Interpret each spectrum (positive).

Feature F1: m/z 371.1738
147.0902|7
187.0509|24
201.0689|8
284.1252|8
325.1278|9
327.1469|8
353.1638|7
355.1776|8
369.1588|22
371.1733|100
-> No annotation. Elutes at 2.6 min.

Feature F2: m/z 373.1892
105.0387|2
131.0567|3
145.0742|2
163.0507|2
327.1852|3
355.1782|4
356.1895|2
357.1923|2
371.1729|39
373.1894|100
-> Candidate ion formulas, none certain: C17H30N2O5P+ (49% of fragment height). Elutes at 2.3 min.

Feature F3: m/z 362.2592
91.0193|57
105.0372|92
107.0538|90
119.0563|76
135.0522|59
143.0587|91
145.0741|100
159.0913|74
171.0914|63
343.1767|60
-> Small ions: 171.0914 C11H11N2+. Elutes at 2.3 min.

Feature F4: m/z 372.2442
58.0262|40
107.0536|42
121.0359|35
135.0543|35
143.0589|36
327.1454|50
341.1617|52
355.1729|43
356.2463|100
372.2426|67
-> No annotation. Elutes at 2.7 min.

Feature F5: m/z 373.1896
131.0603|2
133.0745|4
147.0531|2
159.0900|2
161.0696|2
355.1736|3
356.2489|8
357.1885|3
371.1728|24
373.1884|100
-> Unassigned. Elutes at 2.4 min.

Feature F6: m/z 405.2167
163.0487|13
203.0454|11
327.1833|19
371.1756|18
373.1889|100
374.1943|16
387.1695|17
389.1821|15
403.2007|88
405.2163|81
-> Losses from the precursor: CH4O to 373.1889. Elutes at 2.6 min.

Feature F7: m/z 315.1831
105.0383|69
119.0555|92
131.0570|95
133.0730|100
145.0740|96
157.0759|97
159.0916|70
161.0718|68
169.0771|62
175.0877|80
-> Small ions: 157.0759 C10H9N2+. Elutes at 2.5 min.

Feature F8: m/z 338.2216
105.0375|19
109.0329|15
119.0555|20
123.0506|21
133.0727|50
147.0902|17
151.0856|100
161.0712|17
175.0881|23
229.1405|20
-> No annotation. Elutes at 2.6 min.

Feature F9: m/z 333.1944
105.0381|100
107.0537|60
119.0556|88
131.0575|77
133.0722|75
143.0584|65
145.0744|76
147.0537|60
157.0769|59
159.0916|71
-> Unknown. Elutes at 2.3 min.

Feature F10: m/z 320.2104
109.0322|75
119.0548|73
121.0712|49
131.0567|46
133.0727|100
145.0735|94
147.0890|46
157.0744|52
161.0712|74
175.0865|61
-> Not annotated. Elutes at 2.7 min.

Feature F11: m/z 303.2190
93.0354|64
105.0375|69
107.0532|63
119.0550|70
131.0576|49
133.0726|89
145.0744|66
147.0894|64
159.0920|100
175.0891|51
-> No annotation. Elutes at 2.6 min.

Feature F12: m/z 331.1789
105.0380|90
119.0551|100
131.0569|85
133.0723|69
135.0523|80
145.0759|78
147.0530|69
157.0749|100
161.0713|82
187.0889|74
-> Small ions: 145.0759 C9H9N2+. Elutes at 2.4 min.

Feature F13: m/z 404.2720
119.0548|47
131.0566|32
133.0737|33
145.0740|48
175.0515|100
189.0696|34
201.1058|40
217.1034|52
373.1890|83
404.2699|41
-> Unknown. Elutes at 2.4 min.

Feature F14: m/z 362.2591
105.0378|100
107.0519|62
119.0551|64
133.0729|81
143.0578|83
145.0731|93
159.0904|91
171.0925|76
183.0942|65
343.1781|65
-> Not annotated. Elutes at 2.4 min.

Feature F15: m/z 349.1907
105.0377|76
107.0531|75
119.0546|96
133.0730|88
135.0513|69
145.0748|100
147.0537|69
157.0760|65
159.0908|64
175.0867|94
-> Small ions: 157.0760 C10H9N2+. Elutes at 2.4 min.

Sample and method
Species: Sarcophyton glaucum
Acquired on: maXis
Sample metadata: method: C18 reverse phase, ESI positive, maXis; latitude and longitude as deposited: 7.70 N, 134.56 E; extract: dichloromethane-methanol (1:1); material: soft coral crude extract; strain: S. glaucum clade D
Title: Sarcophyton coral samples from Palau
